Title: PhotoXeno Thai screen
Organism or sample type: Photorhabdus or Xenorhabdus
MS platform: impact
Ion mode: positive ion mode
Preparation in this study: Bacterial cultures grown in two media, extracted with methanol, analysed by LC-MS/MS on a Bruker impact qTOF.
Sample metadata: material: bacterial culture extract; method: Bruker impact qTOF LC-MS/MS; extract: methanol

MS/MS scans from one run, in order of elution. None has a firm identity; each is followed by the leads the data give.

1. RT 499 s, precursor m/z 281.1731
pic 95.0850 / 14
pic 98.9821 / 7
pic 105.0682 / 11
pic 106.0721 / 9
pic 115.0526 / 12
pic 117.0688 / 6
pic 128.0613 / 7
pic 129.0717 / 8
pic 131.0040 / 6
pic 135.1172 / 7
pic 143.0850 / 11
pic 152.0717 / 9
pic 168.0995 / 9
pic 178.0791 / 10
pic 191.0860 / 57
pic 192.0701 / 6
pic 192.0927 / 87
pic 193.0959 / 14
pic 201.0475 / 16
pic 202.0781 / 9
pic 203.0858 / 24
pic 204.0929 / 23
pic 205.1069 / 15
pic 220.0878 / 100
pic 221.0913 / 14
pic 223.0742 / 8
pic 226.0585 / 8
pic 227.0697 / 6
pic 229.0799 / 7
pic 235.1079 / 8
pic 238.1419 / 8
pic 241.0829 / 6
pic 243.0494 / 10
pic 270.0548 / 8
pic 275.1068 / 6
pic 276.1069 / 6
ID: Fragments with one fitting formula: 135.1172 C10H15+. Tentative formulas, best first: C17H21N4+ 0.10. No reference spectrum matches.

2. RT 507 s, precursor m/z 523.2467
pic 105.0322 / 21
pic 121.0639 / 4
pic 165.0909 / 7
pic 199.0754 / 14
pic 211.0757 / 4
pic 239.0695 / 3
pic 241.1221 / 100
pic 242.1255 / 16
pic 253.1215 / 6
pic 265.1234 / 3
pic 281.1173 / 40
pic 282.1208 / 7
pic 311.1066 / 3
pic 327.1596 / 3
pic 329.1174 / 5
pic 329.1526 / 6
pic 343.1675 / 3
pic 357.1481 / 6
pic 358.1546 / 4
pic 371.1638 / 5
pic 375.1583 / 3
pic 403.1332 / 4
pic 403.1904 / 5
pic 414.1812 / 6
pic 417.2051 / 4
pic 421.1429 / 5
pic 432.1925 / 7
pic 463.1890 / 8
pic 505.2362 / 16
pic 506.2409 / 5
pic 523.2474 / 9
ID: Mass differences fit H2O to 505.2362. Tentative formulas, best first: C22H39N2O12+ 0.24; C25H40NaO10+ 0.09. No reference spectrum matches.

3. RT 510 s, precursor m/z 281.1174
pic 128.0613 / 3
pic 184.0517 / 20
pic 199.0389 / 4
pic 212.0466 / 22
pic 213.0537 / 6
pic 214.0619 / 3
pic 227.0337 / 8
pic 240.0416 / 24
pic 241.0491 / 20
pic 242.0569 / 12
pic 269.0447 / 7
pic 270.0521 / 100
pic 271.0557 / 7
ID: Likely metal adduct ion.

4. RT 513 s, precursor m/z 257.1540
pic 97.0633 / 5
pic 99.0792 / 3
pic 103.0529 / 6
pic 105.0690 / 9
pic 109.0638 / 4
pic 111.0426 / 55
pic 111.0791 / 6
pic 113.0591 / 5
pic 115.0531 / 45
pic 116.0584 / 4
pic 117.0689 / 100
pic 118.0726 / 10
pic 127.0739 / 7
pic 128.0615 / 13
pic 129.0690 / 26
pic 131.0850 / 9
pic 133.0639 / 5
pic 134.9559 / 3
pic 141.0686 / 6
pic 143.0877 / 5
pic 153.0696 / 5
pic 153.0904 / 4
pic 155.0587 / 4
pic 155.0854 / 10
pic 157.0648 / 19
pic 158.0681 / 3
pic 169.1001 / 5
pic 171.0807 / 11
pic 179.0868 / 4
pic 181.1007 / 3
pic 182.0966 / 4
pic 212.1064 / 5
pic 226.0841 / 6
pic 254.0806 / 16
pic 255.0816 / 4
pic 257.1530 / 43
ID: Tentative formulas, best first: C17H21O2+ 0.31. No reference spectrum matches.

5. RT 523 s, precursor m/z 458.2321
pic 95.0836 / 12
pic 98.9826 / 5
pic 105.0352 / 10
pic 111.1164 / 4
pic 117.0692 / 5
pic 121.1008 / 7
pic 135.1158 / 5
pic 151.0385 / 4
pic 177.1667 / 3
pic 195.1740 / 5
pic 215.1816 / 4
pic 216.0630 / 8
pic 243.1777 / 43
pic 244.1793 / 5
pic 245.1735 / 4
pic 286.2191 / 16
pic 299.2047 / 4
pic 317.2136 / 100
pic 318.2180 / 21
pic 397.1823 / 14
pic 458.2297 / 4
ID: Mass differences fit C2H8NO4P to 317.2136. Best ion formula, uncertain: C22H37NO7P+.

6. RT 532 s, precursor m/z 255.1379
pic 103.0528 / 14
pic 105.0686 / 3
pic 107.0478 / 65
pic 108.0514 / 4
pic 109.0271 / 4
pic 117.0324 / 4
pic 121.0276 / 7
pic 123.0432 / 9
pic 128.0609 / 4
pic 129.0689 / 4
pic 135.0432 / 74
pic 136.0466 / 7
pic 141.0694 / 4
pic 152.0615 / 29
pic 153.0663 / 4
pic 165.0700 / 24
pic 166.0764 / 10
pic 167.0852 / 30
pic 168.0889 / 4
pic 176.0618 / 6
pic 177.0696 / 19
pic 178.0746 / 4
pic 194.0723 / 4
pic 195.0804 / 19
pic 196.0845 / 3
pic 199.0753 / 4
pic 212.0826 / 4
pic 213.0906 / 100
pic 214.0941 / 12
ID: Probably not a sample metabolite as such: calcium adduct ion, CaC14H24Na+.

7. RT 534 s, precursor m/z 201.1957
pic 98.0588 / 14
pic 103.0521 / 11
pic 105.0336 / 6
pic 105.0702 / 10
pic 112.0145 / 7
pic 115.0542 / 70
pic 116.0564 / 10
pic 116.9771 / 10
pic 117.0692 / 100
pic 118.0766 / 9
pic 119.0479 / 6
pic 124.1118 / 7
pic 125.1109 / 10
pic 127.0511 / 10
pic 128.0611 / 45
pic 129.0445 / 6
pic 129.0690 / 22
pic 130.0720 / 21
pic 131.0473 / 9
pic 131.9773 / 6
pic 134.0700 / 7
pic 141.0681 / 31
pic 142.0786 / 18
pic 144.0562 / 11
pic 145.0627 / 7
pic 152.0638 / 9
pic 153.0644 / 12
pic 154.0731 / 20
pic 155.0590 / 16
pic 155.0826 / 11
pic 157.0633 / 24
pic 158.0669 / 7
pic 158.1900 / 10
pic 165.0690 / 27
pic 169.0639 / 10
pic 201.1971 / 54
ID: Mass differences fit HNCO to 158.1900. Fragments with one fitting formula: 158.1900 C10H24N+. Formula: undetermined. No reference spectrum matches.

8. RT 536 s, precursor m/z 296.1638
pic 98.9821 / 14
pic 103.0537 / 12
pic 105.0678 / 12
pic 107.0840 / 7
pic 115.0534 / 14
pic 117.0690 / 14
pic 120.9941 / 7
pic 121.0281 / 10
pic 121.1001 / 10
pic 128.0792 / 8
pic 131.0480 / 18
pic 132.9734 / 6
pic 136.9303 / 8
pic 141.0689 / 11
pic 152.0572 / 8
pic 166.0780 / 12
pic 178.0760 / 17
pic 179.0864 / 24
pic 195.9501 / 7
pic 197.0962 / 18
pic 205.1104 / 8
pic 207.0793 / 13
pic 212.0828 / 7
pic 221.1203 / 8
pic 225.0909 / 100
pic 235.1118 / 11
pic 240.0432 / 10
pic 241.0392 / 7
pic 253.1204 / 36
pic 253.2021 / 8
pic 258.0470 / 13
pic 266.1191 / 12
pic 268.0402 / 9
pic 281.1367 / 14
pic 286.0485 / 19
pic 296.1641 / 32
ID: Best ion formula, uncertain: C19H22NO2+.
Ranked candidates for C19H21NO2 [M+H]+: c1ccc2c(c1)OCC(c1ccc(CN3CCCC3)cc1)O2 (0.14) | c1ccc2c(c1)OCC(c1ccc(CNCC3CC3)cc1)O2 (0.05) | something else (0.81)

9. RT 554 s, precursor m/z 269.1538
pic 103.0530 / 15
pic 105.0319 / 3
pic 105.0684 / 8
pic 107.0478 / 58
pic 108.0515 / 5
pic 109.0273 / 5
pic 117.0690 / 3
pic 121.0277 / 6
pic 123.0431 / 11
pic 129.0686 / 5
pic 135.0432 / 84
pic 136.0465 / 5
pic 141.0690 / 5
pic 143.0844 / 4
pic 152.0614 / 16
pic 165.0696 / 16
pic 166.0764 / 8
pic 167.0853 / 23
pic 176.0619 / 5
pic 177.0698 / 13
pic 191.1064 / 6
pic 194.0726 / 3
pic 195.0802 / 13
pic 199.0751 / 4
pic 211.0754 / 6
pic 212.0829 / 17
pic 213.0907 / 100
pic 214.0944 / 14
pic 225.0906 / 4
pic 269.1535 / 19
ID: Probably not a sample metabolite as such: calcium adduct ion, CaC15H26Na+.

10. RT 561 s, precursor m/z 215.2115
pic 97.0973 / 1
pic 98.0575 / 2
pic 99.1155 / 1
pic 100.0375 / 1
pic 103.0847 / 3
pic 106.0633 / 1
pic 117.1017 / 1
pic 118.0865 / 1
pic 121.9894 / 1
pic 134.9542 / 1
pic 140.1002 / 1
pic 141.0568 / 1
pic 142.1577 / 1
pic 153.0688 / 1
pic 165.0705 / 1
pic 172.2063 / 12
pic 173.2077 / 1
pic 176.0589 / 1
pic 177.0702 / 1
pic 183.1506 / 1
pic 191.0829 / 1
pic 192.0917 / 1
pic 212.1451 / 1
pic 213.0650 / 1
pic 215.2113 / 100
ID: Mass differences fit HNCO to 172.2063. Fragments with one fitting formula: 172.2063 C11H26N+, 103.0847 C4H11N2O+, 99.1155 C7H15+. Tentative formulas, best first: C12H27N2O+ 0.12. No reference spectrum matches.

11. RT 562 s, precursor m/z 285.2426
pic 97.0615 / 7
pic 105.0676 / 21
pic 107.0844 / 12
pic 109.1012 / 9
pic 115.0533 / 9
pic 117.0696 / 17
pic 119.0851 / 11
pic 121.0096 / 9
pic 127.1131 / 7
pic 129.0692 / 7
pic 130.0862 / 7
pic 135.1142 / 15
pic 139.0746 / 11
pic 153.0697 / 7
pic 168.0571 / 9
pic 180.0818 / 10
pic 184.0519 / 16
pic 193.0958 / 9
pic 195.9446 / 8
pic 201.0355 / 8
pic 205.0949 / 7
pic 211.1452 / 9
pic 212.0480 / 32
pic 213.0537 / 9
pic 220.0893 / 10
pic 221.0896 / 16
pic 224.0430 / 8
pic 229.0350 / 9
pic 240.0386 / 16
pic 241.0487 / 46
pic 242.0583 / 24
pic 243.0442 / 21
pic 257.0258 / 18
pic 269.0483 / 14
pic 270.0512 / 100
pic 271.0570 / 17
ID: Fragments with one fitting formula: 109.1012 C8H13+. Formula: undetermined. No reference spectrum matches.

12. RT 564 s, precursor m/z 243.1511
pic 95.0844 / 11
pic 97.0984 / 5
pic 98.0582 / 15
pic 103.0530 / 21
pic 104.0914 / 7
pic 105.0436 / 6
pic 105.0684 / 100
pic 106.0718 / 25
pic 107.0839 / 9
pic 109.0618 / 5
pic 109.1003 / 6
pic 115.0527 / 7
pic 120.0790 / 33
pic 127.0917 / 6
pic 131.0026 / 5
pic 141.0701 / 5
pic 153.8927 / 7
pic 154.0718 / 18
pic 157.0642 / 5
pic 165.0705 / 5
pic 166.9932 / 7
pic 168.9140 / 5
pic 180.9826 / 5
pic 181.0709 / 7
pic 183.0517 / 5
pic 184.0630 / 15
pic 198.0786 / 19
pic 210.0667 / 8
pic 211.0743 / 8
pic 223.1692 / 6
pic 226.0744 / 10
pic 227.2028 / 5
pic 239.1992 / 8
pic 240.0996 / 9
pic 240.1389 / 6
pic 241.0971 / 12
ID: Tentative formulas, best first: C12H23N2OS+ 0.12. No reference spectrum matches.

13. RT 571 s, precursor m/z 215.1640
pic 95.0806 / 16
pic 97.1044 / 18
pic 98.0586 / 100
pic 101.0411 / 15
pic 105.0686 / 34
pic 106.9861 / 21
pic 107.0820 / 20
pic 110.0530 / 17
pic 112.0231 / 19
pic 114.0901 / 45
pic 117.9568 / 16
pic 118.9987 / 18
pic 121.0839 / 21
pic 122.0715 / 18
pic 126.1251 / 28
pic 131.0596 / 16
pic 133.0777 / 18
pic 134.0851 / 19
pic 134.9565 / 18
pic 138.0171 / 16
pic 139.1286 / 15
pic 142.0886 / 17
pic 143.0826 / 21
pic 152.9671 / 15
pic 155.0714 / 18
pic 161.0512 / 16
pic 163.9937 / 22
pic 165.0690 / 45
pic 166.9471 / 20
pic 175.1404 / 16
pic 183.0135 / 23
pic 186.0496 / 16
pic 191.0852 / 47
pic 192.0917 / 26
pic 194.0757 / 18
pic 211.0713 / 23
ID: Fragments with one fitting formula: 121.0839 C5H13O3+. Formula: undetermined. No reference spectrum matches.

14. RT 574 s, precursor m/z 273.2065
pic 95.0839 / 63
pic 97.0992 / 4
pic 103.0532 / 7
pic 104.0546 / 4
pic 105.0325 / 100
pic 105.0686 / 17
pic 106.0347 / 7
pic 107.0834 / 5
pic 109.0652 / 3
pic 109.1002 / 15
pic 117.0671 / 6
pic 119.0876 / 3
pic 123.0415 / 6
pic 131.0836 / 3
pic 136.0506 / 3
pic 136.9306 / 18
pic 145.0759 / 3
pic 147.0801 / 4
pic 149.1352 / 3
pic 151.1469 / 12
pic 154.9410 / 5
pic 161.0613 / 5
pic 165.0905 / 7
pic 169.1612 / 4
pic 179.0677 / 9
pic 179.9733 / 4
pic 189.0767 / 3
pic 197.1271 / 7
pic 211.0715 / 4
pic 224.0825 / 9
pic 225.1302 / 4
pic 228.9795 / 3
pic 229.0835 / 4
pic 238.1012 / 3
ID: Tentative formulas, best first: C15H29O4+ 0.34. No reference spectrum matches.

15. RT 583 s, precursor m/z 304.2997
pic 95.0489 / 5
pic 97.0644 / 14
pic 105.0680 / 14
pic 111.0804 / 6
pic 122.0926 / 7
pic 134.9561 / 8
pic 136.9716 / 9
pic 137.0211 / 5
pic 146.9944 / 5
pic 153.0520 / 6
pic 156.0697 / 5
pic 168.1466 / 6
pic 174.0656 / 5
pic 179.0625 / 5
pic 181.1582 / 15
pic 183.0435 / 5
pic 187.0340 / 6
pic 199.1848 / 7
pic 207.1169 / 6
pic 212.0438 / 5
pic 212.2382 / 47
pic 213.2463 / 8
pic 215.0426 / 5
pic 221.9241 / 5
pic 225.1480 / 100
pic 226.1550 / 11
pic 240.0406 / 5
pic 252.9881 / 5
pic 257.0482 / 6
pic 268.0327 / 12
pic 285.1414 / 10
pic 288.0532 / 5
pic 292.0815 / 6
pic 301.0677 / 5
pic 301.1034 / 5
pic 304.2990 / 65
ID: Best ion formula, uncertain: C21H38N+. A better scan would help confirm this. Some main peaks are unassigned, so the spectrum may be mixed.
